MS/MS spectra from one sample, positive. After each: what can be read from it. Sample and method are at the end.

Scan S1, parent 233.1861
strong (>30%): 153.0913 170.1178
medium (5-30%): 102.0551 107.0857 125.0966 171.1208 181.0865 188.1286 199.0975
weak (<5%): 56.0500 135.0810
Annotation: Best ion formula, uncertain: C11H25N2O3+. This ion alone may not settle the call. (p = 0.72). It comes off at 2.1 min.
Peaks:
- 56.0500: C3H6N+
- 102.0551: C4H8NO2+
- 107.0857: C8H11+
- 125.0966: C8H13O+
- 170.1178: C9H16NO2+ (C2H9NO lost)
- 188.1286: C9H18NO3+ (C2H7N lost)

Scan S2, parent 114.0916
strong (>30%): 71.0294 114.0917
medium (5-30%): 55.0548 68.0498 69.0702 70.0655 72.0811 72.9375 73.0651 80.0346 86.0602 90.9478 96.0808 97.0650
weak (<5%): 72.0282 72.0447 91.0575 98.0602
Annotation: Likely formula C6H11NO ([M+H]+, ion C6H12NO+). (p = 0.75). It comes off at 2.1 min.
Peaks:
- 55.0548: C4H7+ (C2H5NO lost)
- 68.0498: C4H6N+ (C2H6O lost)
- 69.0702: C5H9+ (CH3NO lost)
- 70.0655: C4H8N+ (C2H4O lost)
- 72.0447: C3H6NO+ (C3H6 lost)
- 72.0811: C4H10N+ (C2H2O lost)
- 73.0651: C4H9O+ (C2H3N lost)
- 86.0602: C4H8NO+ (C2H4 lost)
- 96.0808: C6H10N+ (H2O lost)
- 97.0650: C6H9O+ (NH3 lost)
- 98.0602: C5H8NO+ (CH4 lost)
- 114.0917: C6H12NO+ (precursor)

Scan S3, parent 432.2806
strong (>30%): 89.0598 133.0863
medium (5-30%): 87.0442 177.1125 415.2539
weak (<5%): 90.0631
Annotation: Likely Nonaethylene glycol, OCCOCCOCCOCCOCCOCCOCCOCCOCCO (C18H38O10, [M+NH4]+). Likely class: Organooxygen compounds. (p = 0.88). It comes off at 2.1 min.
Peaks:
- 87.0442: C4H7O2+
- 89.0598: C4H9O2+
- 133.0863: C6H13O3+
- 177.1125: C8H17O4+
- 415.2539: C18H39O10+ (NH3 lost)
Possible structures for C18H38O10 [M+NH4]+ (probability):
- 88% Nonaethylene glycol, OCCOCCOCCOCCOCCOCCOCCOCCOCCO
- 12% not listed

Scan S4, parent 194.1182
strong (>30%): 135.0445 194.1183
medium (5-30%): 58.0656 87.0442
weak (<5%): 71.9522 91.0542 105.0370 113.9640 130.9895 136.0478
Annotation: Likely formula C11H15NO2 ([M+H]+, ion C11H16NO2+). (p = 0.79). It comes off at 2.1 min.
Peaks:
- 58.0656: C3H8N+
- 87.0442: C4H7O2+
- 91.0542: C7H7+
- 135.0445: C8H7O2+ (C3H9N lost)
- 194.1183: C11H16NO2+ (precursor)

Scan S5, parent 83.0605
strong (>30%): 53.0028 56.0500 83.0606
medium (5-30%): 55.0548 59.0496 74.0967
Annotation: Likely formula C4H6N2 ([M+H]+, ion C4H7N2+). (p = 0.89). It comes off at 2.2 min.
Peaks:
- 56.0500: C3H6N+ (HCN lost)
- 83.0606: C4H7N2+ (precursor)
Possible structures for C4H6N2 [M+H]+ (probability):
- 42% Fomepizole, Cc1cn[nH]c1
- 8% 4-methylimidazole, Cc1cnc[nH]1
- 50% not listed

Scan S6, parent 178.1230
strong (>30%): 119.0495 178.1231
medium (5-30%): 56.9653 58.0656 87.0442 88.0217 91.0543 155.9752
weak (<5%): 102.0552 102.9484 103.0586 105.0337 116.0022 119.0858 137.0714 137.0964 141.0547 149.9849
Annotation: The ion is C11H16NO+. A better scan would help confirm this. (p = 0.98). It comes off at 2.1 min.
Peaks:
- 58.0656: C3H8N+
- 91.0543: C7H7+ (C4H9NO lost)
- 105.0337: C7H5O+ (C4H11N lost)
- 119.0495: C8H7O+ (C3H9N lost)
- 119.0858: C9H11+ (C2H5NO lost)
- 137.0964: C9H13O+ (C2H3N lost)
- 178.1231: C11H16NO+ (precursor)
Possible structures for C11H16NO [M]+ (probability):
- 36% trimethyl(phenacyl)azanium, C[N+](C)(C)CC(=O)c1ccccc1
- 13% (2-formylphenyl)methyl-trimethylazanium, C[N+](C)(C)Cc1ccccc1C=O
- 9% (3-formylphenyl)methyl-trimethylazanium, C[N+](C)(C)Cc1cccc(C=O)c1
- 3% (4-formylphenyl)methyl-trimethylazanium, C[N+](C)(C)Cc1ccc(C=O)cc1
- 39% not listed

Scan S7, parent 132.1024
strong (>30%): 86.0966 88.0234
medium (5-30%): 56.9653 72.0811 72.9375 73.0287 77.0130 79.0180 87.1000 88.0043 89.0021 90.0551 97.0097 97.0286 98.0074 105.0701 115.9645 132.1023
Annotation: Tentatively Leucine, CC(C)CC(N)C(=O)O or a related isomer (C6H13NO2, [M+H]+). Likely class: Carboxylic acids and derivatives. (p = 0.65). It comes off at 2.1 min.
Peaks:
- 72.0811: C4H10N+ (C2H4O2 lost)
- 73.0287: C3H5O2+ (C3H9N lost)
- 86.0966: C5H12N+ (CH2O2 lost)
- 90.0551: C3H8NO2+ (C3H6 lost)
- 132.1023: C6H14NO2+ (precursor)
Possible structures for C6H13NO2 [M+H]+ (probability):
- 65% Leucine, CC(C)CC(N)C(=O)O
- 8% Isoleucine, CCC(C)C(N)C(=O)O
- 27% not listed

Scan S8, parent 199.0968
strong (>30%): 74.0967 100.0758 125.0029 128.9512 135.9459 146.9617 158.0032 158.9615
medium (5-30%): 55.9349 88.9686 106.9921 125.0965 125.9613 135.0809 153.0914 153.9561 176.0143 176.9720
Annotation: Best ion formula, uncertain: C10H15O4+. Much of the strong signal is not assigned to this ion. It comes off at 2.1 min.

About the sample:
Source: Mus musculus
Instrument: Q Exactive
Time: 10 weeks
Material: blood plasma
Project: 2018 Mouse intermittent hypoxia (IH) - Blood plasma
